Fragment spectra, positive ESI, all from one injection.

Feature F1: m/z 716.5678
(252.268, 21.6) "C17H34N+"
(264.269, 100.0) "C18H34N+"
(265.272, 37.2)
(272.262, 16.3)
(518.491, 52.8) "C34H64NO2+ (loss of C6H14O7)"
(536.502, 16.0) "C34H66NO3+ (loss of C6H12O6)"
(537.511, 21.2)
(577.511, 16.4)
(578.528, 15.7)
(698.546, 23.0)
Annotation: Likely formula C40H77NO9 ([M+H]+, ion C40H78NO9+). Class: Sphingolipids. RT 10.6 min.

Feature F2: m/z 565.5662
(281.294, 11.9) "C18H37N2+"
(282.279, 92.0) "C18H36NO+"
(283.282, 20.3)
(299.304, 17.5) "C18H39N2O+"
(309.326, 16.0) "C20H41N2+"
(310.309, 100.0) "C20H40NO+"
(311.315, 24.0)
(312.321, 7.1)
(327.338, 24.1) "C20H43N2O+"
(523.341, 8.9)
Annotation: Likely N-[2-(hexadecanoylamino)ethyl]octadecanamide, CCCCCCCCCCCCCCCCCC(=O)NCCNC(=O)CCCCCCCCCCCCCCC or a close isomer (C36H72N2O2, [M+H]+). RT 10.3 min.
Ranked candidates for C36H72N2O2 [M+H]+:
  N-[2-(hexadecanoylamino)ethyl]octadecanamide, CCCCCCCCCCCCCCCCCC(=O)NCCNC(=O)CCCCCCCCCCCCCCC 0.74
  none of these 0.26

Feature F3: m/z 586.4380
(324.209, 7.9) "C20H26N3O+"
(325.209, 7.1)
(362.184, 14.3) "C22H24N3O2+"
(418.249, 32.3) "C26H32N3O2+ (loss of C12H24)"
(419.250, 13.0)
(474.313, 100.0) "C30H40N3O2+ (loss of C8H16)"
(475.316, 22.4)
(530.373, 42.3) "C34H48N3O2+ (loss of C4H8)"
(531.375, 15.1)
(586.437, 15.9) "C38H56N3O2+ (precursor)"
Annotation: Best ion formula, uncertain: C38H56N3O2+. This scan alone may not settle the call. RT 11.8 min.

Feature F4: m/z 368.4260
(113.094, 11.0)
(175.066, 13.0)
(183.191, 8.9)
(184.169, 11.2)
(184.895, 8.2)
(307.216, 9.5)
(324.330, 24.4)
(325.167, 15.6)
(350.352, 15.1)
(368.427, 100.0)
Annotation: Best ion formula, uncertain: C25H54N+. This scan alone may not settle the call. RT 12.4 min.

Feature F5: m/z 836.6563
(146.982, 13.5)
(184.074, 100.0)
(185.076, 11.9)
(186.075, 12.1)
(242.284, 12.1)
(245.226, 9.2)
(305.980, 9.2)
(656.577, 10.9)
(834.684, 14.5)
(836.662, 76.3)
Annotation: No annotation. RT 9.8 min.

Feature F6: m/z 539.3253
(102.093, 9.3)
(282.278, 40.8)
(283.277, 8.6)
(300.306, 9.7)
(441.215, 16.2) "C24H35NaO4P+ (loss of C7H14)"
(442.220, 11.7)
(497.280, 100.0) "C28H43NaO4P+ (loss of C3H6)"
(498.283, 35.4)
(499.281, 17.9)
(539.328, 12.7) "C31H49NaO4P+ (precursor)"
Annotation: Best ion formula, uncertain: C31H49NaO4P+. Another ion of the same compound would help confirm this. RT 10.4 min.

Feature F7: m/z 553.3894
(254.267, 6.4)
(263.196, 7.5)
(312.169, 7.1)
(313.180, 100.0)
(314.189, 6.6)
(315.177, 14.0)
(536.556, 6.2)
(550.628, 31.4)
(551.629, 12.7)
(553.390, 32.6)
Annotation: Tentatively vitamin e succinate, Cc1c(C)c2c(c(C)c1OC(=O)CCC(=O)O)CCC(C)(CCCC(C)CCCC(C)CCCC(C)C)O2 or a related isomer (C33H54O5, [M+Na]+). This scan alone may not settle the call. RT 10.9 min.
Ranked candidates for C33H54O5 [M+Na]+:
  vitamin e succinate, Cc1c(C)c2c(c(C)c1OC(=O)CCC(=O)O)CCC(C)(CCCC(C)CCCC(C)CCCC(C)C)O2 0.52
  none of these 0.48

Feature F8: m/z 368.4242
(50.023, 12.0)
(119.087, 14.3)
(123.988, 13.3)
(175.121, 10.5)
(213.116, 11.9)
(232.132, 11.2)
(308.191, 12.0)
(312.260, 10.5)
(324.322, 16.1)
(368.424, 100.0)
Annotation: Best ion formula, uncertain: C25H54N+. This scan alone may not settle the call. RT 11.9 min.

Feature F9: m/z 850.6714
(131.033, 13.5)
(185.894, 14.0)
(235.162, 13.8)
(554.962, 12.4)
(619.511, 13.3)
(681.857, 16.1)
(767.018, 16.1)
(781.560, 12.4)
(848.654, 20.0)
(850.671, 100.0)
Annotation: Composition C48H93NNaO9+; not identified further. Another ion of the same compound would help confirm this. Some main peaks are unassigned, so the spectrum may be mixed. RT 12.3 min.

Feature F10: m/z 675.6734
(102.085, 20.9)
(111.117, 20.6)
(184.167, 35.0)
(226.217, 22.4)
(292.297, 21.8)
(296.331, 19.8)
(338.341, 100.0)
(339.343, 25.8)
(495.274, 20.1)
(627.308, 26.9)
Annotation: Composition C44H87N2O2+; not identified further. This scan alone may not settle the call. Some main peaks are unassigned, so the spectrum may be mixed. RT 9.9 min.

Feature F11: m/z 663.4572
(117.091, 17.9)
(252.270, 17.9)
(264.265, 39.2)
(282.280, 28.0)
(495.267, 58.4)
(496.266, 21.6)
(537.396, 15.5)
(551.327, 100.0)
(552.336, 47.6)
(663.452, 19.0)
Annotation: Tentatively Tris(2,4-di-tert-butylphenyl)phosphate, CC(C)(C)c1ccc(OP(=O)(Oc2ccc(C(C)(C)C)cc2C(C)(C)C)Oc2ccc(C(C)(C)C)cc2C(C)(C)C)c(C(C)(C)C)c1 or a related isomer (C42H63O4P, [M+H]+). RT 12.9 min.

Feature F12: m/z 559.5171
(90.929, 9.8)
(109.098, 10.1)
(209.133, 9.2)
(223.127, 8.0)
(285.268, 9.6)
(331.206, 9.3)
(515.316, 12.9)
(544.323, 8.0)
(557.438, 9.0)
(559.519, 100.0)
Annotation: Best ion formula, uncertain: C34H68N2NaO2+. Another ion of the same compound would help confirm this. RT 10.5 min.

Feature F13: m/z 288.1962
(146.059, 26.8) "C9H8NO+ (loss of C9H18O)"
(147.067, 20.9)
(175.063, 100.0)
(176.065, 25.1)
(186.054, 52.7)
(187.059, 19.1)
(188.073, 24.3)
(189.078, 17.2)
(286.178, 14.8)
(288.196, 66.3) "C18H26NO2+ (precursor)"
Annotation: Composition C18H26NO2+; not identified further. This scan alone may not settle the call. RT 10.8 min.

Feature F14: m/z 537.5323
(123.038, 10.3)
(256.258, 11.3)
(281.296, 10.9) "C18H37N2+"
(282.280, 100.0) "C18H36NO+"
(283.280, 30.0)
(284.297, 10.4) "C18H38NO+"
(299.304, 23.2) "C18H39N2O+"
(311.289, 15.7)
(343.229, 10.3)
(449.211, 10.1)
Annotation: Best ion formula, uncertain: C34H69N2O2+. This scan alone may not settle the call. RT 11.1 min.
Ranked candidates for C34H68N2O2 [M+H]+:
  N-[2-(hexadecanoylamino)ethyl]hexadecanamide, CCCCCCCCCCCCCCCC(=O)NCCNC(=O)CCCCCCCCCCCCCCC 0.15
  none of these 0.85

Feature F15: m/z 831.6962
(175.129, 10.1)
(183.105, 9.1)
(184.073, 100.0) "C5H15NO4P+"
(185.082, 11.4) "C9H13O4+"
(264.270, 12.6) "C18H34N+"
(288.199, 8.7)
(438.208, 8.6)
(630.604, 16.2)
(701.004, 10.4)
(831.691, 16.3) "C47H96N2O7P+ (precursor)"
Annotation: Tentatively the lipid SM 42:0;O4 (C47H97N2O8P, [M+H-H2O]+). RT 10.0 min.

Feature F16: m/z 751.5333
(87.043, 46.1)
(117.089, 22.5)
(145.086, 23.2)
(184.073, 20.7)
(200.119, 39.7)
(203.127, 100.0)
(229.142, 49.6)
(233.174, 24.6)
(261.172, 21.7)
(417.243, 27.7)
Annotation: Low-mass fragments fit 87.043 C4H7O2+. RT 10.2 min.

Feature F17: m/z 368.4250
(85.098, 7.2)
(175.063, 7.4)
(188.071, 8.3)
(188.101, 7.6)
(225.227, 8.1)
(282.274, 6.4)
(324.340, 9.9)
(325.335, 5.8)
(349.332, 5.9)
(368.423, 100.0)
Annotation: Best ion formula, uncertain: C25H54N+. This scan alone may not settle the call. RT 10.7 min.

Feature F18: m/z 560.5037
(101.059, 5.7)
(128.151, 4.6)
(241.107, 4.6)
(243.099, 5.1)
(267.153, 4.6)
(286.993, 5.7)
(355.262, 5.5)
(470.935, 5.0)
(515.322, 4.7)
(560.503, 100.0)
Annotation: Composition C34H67NNaO3+; not identified further. Another ion of the same compound would help confirm this. RT 12.6 min.

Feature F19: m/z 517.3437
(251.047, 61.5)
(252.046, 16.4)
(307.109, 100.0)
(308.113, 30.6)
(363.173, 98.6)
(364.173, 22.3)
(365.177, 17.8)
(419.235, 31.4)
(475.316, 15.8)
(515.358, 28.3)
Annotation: Composition C31H50O4P+; not identified further. This scan alone may not settle the call. RT 10.4 min.

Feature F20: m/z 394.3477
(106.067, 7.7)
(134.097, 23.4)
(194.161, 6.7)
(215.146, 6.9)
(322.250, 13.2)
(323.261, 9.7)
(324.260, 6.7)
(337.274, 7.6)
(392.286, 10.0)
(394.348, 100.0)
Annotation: Likely formula C28H43N ([M+H]+, ion C28H44N+). RT 10.5 min.

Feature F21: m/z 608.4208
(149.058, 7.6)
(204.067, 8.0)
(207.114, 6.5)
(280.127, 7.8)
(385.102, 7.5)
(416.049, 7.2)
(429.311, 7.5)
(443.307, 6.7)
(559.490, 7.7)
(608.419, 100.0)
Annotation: Best ion formula, uncertain: C38H55N3NaO2+. Another ion of the same compound would help confirm this. RT 11.7 min.

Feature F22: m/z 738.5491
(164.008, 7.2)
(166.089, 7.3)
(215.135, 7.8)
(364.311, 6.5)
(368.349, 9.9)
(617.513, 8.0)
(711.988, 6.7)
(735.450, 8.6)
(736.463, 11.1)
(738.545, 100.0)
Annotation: Composition C40H77NNaO9+; not identified further. Another ion of the same compound would help confirm this. RT 10.6 min.

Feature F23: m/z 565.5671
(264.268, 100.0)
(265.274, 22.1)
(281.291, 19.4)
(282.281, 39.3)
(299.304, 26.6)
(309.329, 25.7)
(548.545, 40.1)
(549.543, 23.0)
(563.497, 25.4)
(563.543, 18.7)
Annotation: Best ion formula, uncertain: C36H73N2O2+. This scan alone may not settle the call. RT 11.3 min.

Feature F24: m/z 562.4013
(281.296, 24.7)
(282.279, 100.0) "C18H36NO+"
(283.280, 10.3)
(299.305, 14.6)
(309.324, 13.4)
(310.311, 87.9) "C20H40NO+"
(327.337, 26.0)
(363.171, 10.0) "C20H28O4P+ (loss of C13H29N)"
(559.372, 9.8)
(560.383, 15.4)
Annotation: Best ion formula, uncertain: C33H57NO4P+. RT 10.4 min.
Ranked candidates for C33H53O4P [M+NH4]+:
  bis(2,4-ditert-butylphenyl) pentyl phosphate, CCCCCOP(=O)(Oc1ccc(C(C)(C)C)cc1C(C)(C)C)Oc1ccc(C(C)(C)C)cc1C(C)(C)C 0.12
  none of these 0.88

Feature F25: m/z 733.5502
(68.889, 6.2)
(99.118, 5.8) "C7H15+"
(131.033, 5.6) "C5H7O4+"
(169.047, 5.6)
(184.074, 100.0)
(185.078, 7.1)
(383.368, 5.4) "C28H47+"
(590.486, 5.7)
(591.534, 5.5)
(733.554, 14.6) "C39H78N2O8P+ (precursor)"
Annotation: Likely formula C39H74NO8P ([M+NH4]+, ion C39H78N2O8P+). RT 10.0 min.

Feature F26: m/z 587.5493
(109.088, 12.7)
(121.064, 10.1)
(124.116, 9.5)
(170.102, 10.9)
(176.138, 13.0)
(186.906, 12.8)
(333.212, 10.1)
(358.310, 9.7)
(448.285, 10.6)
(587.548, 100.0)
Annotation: Best ion formula, uncertain: C36H72N2NaO2+. Another ion of the same compound would help confirm this. RT 10.9 min.

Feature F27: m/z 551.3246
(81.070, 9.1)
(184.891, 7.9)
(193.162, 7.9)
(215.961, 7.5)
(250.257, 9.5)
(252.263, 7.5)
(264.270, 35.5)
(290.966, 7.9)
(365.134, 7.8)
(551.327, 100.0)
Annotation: Low-mass fragments fit 81.070 C6H9+. RT 9.8 min.

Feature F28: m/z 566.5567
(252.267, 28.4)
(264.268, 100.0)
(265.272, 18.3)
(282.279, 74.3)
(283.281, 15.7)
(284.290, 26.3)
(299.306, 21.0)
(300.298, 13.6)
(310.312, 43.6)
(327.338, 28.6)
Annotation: No annotation. RT 11.0 min.

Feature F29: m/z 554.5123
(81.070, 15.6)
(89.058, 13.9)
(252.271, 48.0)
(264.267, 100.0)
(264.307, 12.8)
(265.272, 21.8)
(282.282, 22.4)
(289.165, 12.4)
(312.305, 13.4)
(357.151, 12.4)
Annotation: Probably Cer 34:1;O3, C34H67NO4, as [M+H]+. RT 11.8 min.

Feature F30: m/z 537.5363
(254.261, 4.6)
(281.296, 18.7) "C18H37N2+"
(282.280, 100.0) "C18H36NO+"
(283.283, 26.7)
(284.286, 6.4)
(299.306, 30.9) "C18H39N2O+"
(300.313, 6.6)
(441.213, 7.7)
(497.280, 11.8)
(537.531, 4.6) "C34H69N2O2+ (precursor)"
Annotation: Tentatively N-[2-(hexadecanoylamino)ethyl]hexadecanamide, CCCCCCCCCCCCCCCC(=O)NCCNC(=O)CCCCCCCCCCCCCCC or a related isomer (C34H68N2O2, [M+H]+). This scan alone may not settle the call. RT 10.4 min.
Ranked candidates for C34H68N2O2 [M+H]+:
  N-[2-(hexadecanoylamino)ethyl]hexadecanamide, CCCCCCCCCCCCCCCC(=O)NCCNC(=O)CCCCCCCCCCCCCCC 0.56
  2-hexyl-N-[2-(2-hexyldecanoylamino)ethyl]decanamide, CCCCCCCCC(CCCCCC)C(=O)NCCNC(=O)C(CCCCCC)CCCCCCCC 0.03
  none of these 0.41

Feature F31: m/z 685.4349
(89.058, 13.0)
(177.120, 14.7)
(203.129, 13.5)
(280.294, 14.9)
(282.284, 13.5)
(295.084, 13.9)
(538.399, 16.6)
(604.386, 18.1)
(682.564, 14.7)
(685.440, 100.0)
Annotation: Composition C42H63NaO4P+; not identified further. Another ion of the same compound would help confirm this. RT 12.8 min.

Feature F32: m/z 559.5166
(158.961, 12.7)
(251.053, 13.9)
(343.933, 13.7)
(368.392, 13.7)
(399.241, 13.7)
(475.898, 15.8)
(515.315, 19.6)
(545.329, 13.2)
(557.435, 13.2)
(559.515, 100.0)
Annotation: Best ion formula, uncertain: C34H68N2NaO2+. Another ion of the same compound would help confirm this. Some main peaks are unassigned, so the spectrum may be mixed. RT 11.1 min.

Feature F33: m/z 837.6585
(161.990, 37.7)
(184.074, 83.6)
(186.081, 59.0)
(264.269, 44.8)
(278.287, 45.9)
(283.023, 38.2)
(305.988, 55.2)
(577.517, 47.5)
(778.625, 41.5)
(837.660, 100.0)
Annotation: Best ion formula, uncertain: C49H91NO7P+. The selected precursor is its M+1 isotope peak. RT 9.8 min.

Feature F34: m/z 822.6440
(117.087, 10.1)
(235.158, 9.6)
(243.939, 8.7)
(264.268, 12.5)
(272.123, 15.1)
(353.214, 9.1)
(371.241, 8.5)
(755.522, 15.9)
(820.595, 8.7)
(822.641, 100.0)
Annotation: Best ion formula, uncertain: C46H89NNaO9+. Another ion of the same compound would help confirm this. RT 11.8 min.

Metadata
Organism listed for the study: Homo sapiens
Instrument: maXis
Preparation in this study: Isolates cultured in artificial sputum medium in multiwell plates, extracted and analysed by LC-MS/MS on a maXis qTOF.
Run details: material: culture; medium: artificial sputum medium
Data set: CF Strains ASM Media
